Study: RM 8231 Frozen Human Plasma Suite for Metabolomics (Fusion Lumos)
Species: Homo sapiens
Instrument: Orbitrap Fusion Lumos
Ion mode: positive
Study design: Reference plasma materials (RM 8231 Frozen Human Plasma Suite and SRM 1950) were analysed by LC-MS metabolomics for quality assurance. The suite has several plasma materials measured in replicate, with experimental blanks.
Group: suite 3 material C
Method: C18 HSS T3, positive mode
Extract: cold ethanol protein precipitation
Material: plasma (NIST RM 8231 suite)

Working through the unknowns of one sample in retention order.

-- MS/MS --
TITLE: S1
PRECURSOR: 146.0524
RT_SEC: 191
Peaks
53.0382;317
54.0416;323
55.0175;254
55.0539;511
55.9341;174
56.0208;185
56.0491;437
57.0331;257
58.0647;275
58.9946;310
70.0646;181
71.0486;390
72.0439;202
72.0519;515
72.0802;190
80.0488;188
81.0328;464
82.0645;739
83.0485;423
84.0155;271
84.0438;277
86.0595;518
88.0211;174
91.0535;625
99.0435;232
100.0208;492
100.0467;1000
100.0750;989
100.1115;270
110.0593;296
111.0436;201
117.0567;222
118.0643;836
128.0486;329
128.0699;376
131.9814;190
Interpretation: Mass differences fit CH2O2 to 100.0467, C2H2O3 to 72.0519. By mass alone: 72.0439 C3H6NO+. No confident formula. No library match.

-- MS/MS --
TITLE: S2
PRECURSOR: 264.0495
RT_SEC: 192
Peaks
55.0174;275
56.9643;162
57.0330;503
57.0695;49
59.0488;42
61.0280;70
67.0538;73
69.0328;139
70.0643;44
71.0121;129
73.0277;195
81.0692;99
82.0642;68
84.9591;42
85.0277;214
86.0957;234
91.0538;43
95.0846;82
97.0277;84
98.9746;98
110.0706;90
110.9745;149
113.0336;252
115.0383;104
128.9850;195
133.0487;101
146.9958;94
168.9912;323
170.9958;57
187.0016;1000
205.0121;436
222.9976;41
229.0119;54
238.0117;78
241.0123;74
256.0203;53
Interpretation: Candidate ion formulas, none certain: C12H10NO6+, score 0.60; C10H12F2NO3S+, score 0.13. Under C12H10NO6+: assigned ions: 97.0277 C5H5O2+, 91.0538 C7H7+, 85.0277 C4H5O2+, 73.0277 C3H5O2+, 71.0121 C3H3O2+, 69.0328 C4H5O+, 61.0280 C2H5O2+, 57.0330 C3H5O+, 55.0174 C3H3O+. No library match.

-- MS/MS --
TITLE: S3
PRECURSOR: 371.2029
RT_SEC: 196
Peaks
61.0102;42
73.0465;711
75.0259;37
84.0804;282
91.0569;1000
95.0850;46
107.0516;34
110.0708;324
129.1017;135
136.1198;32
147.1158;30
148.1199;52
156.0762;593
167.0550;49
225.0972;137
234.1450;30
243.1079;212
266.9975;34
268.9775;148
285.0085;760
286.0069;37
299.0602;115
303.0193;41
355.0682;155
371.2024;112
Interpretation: Likely metal adduct ion.

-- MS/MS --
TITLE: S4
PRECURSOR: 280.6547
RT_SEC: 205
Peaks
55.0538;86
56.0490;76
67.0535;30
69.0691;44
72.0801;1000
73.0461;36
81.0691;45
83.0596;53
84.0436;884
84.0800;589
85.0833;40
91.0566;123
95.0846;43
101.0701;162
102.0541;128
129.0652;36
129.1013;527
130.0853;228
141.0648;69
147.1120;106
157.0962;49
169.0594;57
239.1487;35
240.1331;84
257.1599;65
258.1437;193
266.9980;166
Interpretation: By mass alone: 72.0801 C4H10N+, 56.0490 C3H6N+, 55.0538 C4H7+. No confident formula. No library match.

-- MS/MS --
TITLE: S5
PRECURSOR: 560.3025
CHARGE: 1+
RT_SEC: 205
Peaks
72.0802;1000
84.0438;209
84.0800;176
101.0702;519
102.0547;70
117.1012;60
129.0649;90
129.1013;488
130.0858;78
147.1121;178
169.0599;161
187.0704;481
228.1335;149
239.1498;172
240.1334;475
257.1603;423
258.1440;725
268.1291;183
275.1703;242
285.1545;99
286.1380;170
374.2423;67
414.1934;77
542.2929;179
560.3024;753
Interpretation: By mass alone: 169.0599 C7H9N2O3+, 147.1121 C6H15N2O2+, 130.0858 C6H12NO2+, 129.1013 C6H13N2O+, 129.0649 C5H9N2O2+, 117.1012 C5H13N2O+, 102.0547 C4H8NO2+, 101.0702 C4H9N2O+, 84.0800 C5H10N+, 84.0438 C4H6NO+, 72.0802 C4H10N+. No confident formula. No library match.

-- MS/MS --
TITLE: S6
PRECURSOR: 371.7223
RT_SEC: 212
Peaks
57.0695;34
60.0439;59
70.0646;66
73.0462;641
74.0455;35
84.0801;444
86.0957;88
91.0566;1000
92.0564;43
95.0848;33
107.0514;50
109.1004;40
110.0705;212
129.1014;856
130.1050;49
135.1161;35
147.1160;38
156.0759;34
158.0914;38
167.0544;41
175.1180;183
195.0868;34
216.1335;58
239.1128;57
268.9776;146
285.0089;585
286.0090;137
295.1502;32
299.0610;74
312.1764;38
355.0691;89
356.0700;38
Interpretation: By mass alone: 129.1014 C6H13N2O+, 110.0705 C5H8N3+, 86.0957 C5H12N+, 84.0801 C5H10N+, 70.0646 C4H8N+, 60.0439 C2H6NO+. No confident formula. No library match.

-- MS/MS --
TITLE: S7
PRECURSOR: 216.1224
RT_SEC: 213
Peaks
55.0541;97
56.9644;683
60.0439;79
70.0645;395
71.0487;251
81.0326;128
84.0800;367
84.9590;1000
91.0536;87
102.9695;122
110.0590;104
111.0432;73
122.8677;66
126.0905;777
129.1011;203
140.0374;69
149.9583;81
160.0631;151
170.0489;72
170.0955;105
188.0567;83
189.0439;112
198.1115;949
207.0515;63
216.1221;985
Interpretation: Composition C10H18NO4+; not identified further. A better scan would help confirm this.
Fragment ions: 55.0541 C4H7+; 60.0439 C2H6NO+; 70.0645 C4H8N+; 71.0487 C4H7O+; 81.0326 C5H5O+; 84.0800 C5H10N+; 91.0536 C7H7+; 110.0590 C6H8NO+; 111.0432 C6H7O2+; 126.0905 C7H12NO+ (loss of C3H6O3); 198.1115 C10H16NO3+ (loss of H2O); 216.1221 C10H18NO4+ precursor

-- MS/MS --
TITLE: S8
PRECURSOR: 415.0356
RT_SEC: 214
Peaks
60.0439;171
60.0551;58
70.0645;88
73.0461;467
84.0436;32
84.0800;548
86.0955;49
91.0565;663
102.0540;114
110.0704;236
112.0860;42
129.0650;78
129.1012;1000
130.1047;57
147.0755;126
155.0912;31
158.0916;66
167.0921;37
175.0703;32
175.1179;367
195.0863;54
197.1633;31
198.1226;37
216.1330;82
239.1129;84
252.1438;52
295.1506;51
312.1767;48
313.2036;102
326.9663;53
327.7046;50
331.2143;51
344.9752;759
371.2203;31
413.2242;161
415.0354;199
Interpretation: By mass alone: 158.0916 C6H12N3O2+, 147.0755 C5H11N2O3+, 129.1012 C6H13N2O+, 129.0650 C5H9N2O2+, 110.0704 C5H8N3+, 102.0540 C4H8NO2+, 84.0800 C5H10N+, 70.0645 C4H8N+, 60.0439 C2H6NO+. No confident formula. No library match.

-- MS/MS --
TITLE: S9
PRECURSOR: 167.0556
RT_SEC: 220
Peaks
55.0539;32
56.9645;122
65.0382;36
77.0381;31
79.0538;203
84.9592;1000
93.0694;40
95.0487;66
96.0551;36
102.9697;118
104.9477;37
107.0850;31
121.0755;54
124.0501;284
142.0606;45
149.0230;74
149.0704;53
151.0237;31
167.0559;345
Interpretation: Ion formula probably C6H7N4O2+. The call may need more than this one scan. Much of the strong signal is not assigned to this ion.

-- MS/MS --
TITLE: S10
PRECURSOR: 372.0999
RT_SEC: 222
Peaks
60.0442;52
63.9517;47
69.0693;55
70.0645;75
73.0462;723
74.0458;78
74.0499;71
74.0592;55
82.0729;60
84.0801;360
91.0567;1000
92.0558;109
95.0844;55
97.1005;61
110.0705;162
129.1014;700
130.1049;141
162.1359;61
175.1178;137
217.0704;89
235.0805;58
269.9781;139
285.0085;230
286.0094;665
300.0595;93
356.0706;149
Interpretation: By mass alone: 129.1014 C6H13N2O+, 110.0705 C5H8N3+, 97.1005 C7H13+, 95.0844 C7H11+, 84.0801 C5H10N+, 74.0592 C3H8NO+, 70.0645 C4H8N+, 69.0693 C5H9+, 60.0442 C2H6NO+. No confident formula. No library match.

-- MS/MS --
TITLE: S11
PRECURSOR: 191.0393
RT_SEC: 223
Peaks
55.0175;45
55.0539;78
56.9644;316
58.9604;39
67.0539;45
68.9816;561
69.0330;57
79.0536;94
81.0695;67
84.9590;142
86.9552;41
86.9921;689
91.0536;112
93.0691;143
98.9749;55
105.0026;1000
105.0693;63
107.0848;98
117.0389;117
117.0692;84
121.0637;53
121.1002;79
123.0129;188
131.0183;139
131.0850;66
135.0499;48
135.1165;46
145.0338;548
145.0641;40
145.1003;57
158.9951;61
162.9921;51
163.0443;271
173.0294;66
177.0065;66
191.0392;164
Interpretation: Mass differences fit CO to 163.0443, CH2O2 to 145.0338, C2H4O2 to 131.0183, C2H2O3 to 117.0389. By mass alone: 117.0692 C9H9+. No confident formula. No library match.

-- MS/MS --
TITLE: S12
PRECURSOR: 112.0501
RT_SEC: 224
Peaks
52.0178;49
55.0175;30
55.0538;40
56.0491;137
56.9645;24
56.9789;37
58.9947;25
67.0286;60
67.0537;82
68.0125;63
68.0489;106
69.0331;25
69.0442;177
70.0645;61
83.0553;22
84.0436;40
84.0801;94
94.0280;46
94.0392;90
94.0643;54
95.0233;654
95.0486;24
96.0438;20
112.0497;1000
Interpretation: Tentatively Cytosine, N=c1ccnc(O)[nH]1 or a related isomer (C4H5N3O, [M+H]+). Likely class: Diazines.
Structure candidates for C4H5N3O [M+H]+, most likely first: 0.30 Cytosine, N=c1ccnc(O)[nH]1; 0.05 1-hydroxypyrimidin-4-imine, N=c1ccn(O)cn1; 0.65 not listed
Fragment ions: 52.0178 C3H2N+ (loss of CH4N2O); 55.0175 C3H3O+ (loss of CH3N3); 56.0491 C3H6N+ (loss of CN2O); 67.0286 C3H3N2+ (loss of CH3NO); 68.0125 C3H2NO+ (loss of CH4N2); 69.0442 C3H5N2+ (loss of HNCO); 94.0392 C4H4N3+ (loss of H2O); 95.0233 C4H3N2O+ (loss of NH3); 112.0497 C4H6N3O+ precursor

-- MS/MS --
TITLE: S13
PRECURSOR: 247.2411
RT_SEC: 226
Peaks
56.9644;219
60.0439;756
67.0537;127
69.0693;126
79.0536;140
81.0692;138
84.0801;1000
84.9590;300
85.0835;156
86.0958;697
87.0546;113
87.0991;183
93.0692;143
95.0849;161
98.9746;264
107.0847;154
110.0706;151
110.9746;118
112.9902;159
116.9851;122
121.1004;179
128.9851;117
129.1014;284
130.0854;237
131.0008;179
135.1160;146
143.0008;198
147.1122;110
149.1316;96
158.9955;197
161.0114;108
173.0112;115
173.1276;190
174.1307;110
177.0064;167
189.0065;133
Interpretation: By mass alone: 149.1316 C11H17+, 135.1160 C10H15+, 121.1004 C9H13+, 107.0847 C8H11+, 95.0849 C7H11+, 93.0692 C7H9+, 81.0692 C6H9+, 79.0536 C6H7+, 69.0693 C5H9+, 67.0537 C5H7+. No confident formula. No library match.

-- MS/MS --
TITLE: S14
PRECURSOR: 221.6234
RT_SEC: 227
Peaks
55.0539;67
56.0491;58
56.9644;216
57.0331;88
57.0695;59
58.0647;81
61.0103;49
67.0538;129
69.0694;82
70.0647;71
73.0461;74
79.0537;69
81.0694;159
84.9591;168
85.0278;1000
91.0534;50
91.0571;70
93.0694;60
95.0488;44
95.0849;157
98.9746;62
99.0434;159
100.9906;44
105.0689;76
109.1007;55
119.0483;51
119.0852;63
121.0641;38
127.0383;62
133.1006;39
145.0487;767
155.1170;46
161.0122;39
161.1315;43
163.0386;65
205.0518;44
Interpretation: No confident formula. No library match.

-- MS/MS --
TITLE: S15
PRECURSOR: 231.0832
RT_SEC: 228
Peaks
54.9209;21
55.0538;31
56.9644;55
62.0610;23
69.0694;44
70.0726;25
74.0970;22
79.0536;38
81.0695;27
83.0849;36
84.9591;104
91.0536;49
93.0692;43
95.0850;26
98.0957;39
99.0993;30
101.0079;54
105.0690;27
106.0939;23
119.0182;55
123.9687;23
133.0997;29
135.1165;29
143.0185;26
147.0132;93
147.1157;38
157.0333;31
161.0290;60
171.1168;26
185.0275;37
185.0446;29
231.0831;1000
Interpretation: By mass alone: 105.0690 C8H9+, 93.0692 C7H9+, 91.0536 C7H7+, 81.0695 C6H9+, 79.0536 C6H7+, 69.0694 C5H9+, 55.0538 C4H7+. No confident formula. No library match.
